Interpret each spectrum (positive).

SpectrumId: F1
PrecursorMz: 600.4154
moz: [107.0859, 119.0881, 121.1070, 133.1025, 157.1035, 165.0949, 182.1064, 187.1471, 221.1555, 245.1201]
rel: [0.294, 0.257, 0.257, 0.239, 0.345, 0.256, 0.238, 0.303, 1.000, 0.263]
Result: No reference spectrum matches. No formula scored well. By mass alone: 107.0859 C8H11+. Elutes at 3.0 min. Energy setting: 20.

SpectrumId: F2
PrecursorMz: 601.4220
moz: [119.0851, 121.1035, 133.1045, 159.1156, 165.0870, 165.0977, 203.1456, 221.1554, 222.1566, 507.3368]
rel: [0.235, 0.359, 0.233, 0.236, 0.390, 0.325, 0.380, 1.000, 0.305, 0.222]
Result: The ion is C40H57O4+. This scan alone may not settle the call. Much of the strong signal is not assigned to this ion. Elutes at 3.0 min. Energy setting: 20.

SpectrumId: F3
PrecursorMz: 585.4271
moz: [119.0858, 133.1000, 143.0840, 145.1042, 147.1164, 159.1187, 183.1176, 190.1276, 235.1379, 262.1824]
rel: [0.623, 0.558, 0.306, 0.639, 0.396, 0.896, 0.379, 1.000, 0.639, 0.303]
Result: The ion is C40H57O3+. This scan alone may not settle the call. Much of the strong signal is not assigned to this ion. Elutes at 3.1 min. Energy setting: 20.

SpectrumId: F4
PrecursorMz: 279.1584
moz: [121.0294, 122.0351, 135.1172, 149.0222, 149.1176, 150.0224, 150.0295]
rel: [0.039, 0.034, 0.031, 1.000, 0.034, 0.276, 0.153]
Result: The ion is C16H23O4+. This scan alone may not settle the call. Elutes at 3.2 min. Energy setting: 20.

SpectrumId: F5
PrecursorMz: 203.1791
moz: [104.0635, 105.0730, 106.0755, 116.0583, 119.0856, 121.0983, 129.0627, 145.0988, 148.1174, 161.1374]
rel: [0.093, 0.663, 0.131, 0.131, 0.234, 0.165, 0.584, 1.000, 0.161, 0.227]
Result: Tentative composition C15H23+. Much of the strong signal is not assigned to this ion. Elutes at 3.1 min. Energy setting: 20.

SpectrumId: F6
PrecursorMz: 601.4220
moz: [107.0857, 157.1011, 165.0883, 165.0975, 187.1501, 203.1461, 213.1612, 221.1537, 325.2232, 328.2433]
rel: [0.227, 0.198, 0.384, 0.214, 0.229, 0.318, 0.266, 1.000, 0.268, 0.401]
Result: The ion is C40H57O4+. This scan alone may not settle the call. Much of the strong signal is not assigned to this ion. Elutes at 3.0 min. Energy setting: 20.

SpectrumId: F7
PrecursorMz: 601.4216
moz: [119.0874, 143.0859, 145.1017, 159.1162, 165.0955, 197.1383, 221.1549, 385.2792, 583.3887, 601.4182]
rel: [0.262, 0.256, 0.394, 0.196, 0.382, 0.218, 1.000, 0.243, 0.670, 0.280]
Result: The ion is C40H57O4+. This scan alone may not settle the call. Much of the strong signal is not assigned to this ion. Elutes at 3.0 min. Energy setting: 20.

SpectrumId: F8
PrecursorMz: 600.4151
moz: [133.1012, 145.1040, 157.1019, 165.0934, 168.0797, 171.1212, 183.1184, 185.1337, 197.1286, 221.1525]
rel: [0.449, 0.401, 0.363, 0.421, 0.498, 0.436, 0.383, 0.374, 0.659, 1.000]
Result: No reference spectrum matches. No formula scored well. By mass alone: 157.1019 C12H13+, 133.1012 C10H13+. Elutes at 3.0 min. Energy setting: 20.

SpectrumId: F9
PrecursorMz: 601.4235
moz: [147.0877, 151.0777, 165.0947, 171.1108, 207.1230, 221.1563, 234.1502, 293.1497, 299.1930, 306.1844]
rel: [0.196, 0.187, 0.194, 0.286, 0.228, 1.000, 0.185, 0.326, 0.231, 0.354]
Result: The ion is C40H57O4+. This scan alone may not settle the call. Much of the strong signal is not assigned to this ion. Elutes at 3.2 min. Energy setting: 20.

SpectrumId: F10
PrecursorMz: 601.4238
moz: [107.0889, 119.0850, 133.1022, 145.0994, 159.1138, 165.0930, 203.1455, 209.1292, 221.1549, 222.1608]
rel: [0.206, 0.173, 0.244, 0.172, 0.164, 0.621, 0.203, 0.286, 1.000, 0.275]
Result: Tentative composition C40H57O4+. Elutes at 3.1 min. Energy setting: 20.

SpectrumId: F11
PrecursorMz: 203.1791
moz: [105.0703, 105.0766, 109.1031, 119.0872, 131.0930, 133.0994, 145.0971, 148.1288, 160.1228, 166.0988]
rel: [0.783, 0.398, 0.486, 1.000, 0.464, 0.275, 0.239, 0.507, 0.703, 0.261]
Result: The ion is C15H23+. Much of the strong signal is not assigned to this ion. Elutes at 3.1 min. Energy setting: 20.

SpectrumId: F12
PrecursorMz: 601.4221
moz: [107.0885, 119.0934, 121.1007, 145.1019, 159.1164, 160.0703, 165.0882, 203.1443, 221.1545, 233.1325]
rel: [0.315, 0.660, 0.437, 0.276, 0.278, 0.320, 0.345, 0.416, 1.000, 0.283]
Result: The ion is C40H57O4+. This scan alone may not settle the call. Much of the strong signal is not assigned to this ion. Elutes at 3.0 min. Energy setting: 20.

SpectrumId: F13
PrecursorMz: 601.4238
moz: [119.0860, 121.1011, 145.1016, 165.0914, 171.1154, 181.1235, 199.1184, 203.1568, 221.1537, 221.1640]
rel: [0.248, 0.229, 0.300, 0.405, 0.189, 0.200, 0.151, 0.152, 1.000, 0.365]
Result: The ion is C40H57O4+. Likely class: Prenol lipids. This scan alone may not settle the call. (p = 0.95). Elutes at 3.1 min. Energy setting: 20.
Peaks: m/z 221.1537 C14H21O2+; m/z 181.1235 C11H17O2+; m/z 165.0914 C10H13O2+; m/z 145.1016 C11H13+; m/z 119.0860 C9H11+

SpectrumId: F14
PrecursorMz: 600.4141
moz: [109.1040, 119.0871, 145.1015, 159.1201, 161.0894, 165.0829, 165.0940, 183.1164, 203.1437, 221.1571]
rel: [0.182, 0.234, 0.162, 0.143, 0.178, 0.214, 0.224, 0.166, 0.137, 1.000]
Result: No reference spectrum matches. No formula scored well. By mass alone: 145.1015 C11H13+. Elutes at 3.0 min. Energy setting: 20.

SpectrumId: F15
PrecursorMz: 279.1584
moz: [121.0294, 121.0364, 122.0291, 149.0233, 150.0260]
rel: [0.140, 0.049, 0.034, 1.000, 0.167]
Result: Likely formula C16H22O4 ([M+H]+, ion C16H23O4+). Likely class: Benzene and substituted derivatives. (p = 1.00). Elutes at 3.2 min. Energy setting: 20.
Chance of each structure for C16H22O4 [M+H]+: 0.30 Dibutyl phthalate, CCCCOC(=O)c1ccccc1C(=O)OCCCC; 0.15 Diisobutyl phthalate, CC(C)COC(=O)c1ccccc1C(=O)OCC(C)C; 0.03 MEHP, CCCCC(CC)COC(=O)c1ccccc1C(=O)O; 0.52 other
Peaks: m/z 149.0233 C8H5O3+; m/z 121.0294 C7H5O2+

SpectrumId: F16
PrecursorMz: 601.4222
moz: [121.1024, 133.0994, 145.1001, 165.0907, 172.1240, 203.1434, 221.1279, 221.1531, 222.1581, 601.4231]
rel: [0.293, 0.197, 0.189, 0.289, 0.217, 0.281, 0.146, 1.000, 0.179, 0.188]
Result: The ion is C40H57O4+. Likely class: Prenol lipids. This scan alone may not settle the call. (p = 0.98). Elutes at 3.0 min. Energy setting: 20.
Peaks: m/z 601.4231 precursor; m/z 221.1531 C14H21O2+; m/z 203.1434 C14H19O+; m/z 172.1240 C13H16+•; m/z 165.0907 C10H13O2+; m/z 145.1001 C11H13+

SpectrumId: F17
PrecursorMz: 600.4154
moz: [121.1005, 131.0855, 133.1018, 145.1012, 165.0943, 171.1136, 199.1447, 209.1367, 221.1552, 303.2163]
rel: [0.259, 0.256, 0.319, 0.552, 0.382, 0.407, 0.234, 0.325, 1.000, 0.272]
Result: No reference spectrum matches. No formula scored well. By mass alone: 145.1012 C11H13+, 133.1018 C10H13+, 131.0855 C10H11+. Elutes at 3.0 min. Energy setting: 20.

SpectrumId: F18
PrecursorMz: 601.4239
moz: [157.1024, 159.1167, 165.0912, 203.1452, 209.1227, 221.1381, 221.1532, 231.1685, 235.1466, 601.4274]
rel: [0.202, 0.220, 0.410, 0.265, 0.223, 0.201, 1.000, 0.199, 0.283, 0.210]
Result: Tentative composition C40H57O4+. Elutes at 3.1 min. Energy setting: 20.

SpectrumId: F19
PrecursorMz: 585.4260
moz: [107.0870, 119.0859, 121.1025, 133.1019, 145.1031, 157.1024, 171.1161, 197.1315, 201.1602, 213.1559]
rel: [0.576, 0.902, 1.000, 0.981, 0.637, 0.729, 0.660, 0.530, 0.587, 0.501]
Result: The ion is C40H57O3+. This scan alone may not settle the call. Elutes at 3.1 min. Energy setting: 20.

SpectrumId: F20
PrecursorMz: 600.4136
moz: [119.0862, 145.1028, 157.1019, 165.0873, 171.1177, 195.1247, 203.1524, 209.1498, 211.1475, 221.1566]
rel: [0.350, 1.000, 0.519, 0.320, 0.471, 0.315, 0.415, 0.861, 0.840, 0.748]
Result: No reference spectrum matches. No formula scored well. By mass alone: 171.1177 C13H15+, 157.1019 C12H13+, 119.0862 C9H11+. Elutes at 3.0 min. Energy setting: 20.

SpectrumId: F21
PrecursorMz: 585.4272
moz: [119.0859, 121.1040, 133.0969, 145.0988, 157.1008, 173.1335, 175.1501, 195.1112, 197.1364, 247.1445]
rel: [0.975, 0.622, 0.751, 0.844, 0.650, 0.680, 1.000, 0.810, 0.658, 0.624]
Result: Tentative composition C40H57O3+. Much of the strong signal is not assigned to this ion. Elutes at 3.2 min. Energy setting: 20.

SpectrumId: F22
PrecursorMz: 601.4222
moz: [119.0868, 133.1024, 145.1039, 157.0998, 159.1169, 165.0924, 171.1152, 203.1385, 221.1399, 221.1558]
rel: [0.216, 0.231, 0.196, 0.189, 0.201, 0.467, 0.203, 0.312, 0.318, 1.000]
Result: The ion is C40H57O4+. This scan alone may not settle the call. Much of the strong signal is not assigned to this ion. Elutes at 3.1 min. Energy setting: 20.

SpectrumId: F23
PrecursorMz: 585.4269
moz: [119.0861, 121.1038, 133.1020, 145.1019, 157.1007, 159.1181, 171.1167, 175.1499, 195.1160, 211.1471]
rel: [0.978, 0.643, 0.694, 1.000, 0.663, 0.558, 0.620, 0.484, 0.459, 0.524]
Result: [M+H]+ of C40H56O3; a weak lead is Antheraxanthin, CC(C=CC=C(C)C=CC1=C(C)CC(O)CC1(C)C)=CC=CC=C(C)C=CC=C(C)C=CC12OC1(C)CC(O)CC2(C)C or something close to it. Elutes at 3.1 min. Energy setting: 20.

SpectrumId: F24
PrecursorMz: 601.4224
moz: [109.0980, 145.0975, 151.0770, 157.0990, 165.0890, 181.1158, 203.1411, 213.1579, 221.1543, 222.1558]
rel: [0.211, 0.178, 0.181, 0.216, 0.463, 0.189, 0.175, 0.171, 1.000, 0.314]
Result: The ion is C40H57O4+. This scan alone may not settle the call. Much of the strong signal is not assigned to this ion. Elutes at 3.1 min. Energy setting: 20.

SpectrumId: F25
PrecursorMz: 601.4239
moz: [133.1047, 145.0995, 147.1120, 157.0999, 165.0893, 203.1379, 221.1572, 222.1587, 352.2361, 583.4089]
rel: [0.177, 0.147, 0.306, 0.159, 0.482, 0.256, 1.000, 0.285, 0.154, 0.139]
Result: The ion is C40H57O4+. This scan alone may not settle the call. Much of the strong signal is not assigned to this ion. Elutes at 3.1 min. Energy setting: 20.

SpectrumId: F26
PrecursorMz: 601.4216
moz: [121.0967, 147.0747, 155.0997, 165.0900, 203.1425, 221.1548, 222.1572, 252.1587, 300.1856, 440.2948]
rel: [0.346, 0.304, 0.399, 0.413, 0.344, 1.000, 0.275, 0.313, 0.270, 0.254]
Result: The ion is C40H57O4+. This scan alone may not settle the call. Much of the strong signal is not assigned to this ion. Elutes at 3.0 min. Energy setting: 20.

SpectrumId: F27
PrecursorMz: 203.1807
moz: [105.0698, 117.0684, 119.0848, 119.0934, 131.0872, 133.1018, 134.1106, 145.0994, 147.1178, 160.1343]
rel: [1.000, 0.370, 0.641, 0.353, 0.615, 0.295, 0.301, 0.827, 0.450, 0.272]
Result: Tentative composition C15H23+. This scan alone may not settle the call. Much of the strong signal is not assigned to this ion. Elutes at 3.1 min. Energy setting: 20.

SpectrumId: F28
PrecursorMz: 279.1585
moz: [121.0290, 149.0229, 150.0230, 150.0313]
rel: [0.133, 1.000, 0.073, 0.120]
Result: Likely formula C16H22O4 ([M+H]+, ion C16H23O4+). Likely class: Benzene and substituted derivatives. (p = 0.77). Elutes at 3.1 min. Energy setting: 20.
Chance of each structure for C16H22O4 [M+H]+: 0.30 Dibutyl phthalate, CCCCOC(=O)c1ccccc1C(=O)OCCCC; 0.05 Diisobutyl phthalate, CC(C)COC(=O)c1ccccc1C(=O)OCC(C)C; 0.65 other
Peaks: m/z 150.0313 C8H6O3+•; m/z 149.0229 C8H5O3+; m/z 121.0290 C7H5O2+

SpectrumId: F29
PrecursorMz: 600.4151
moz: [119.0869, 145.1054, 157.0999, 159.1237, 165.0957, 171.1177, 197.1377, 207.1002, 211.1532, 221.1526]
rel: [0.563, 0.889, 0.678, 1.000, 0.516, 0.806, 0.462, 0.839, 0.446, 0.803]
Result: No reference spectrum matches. No formula scored well. By mass alone: 171.1177 C13H15+, 159.1237 C6H15N4O+. Elutes at 3.0 min. Energy setting: 20.

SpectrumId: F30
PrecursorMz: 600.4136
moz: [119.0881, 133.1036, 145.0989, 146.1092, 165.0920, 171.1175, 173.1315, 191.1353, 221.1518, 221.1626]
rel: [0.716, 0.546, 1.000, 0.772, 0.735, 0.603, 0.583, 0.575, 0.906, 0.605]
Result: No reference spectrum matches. No formula scored well. By mass alone: 171.1175 C13H15+, 165.0920 C10H13O2+. Elutes at 3.0 min. Energy setting: 20.

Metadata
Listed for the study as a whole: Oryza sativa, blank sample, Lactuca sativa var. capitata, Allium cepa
Mass spectrometer: Waters Xevo G2 Q-Tof
This injection: organism: Lindera praecox; tissue: leaf, stem
Dataset: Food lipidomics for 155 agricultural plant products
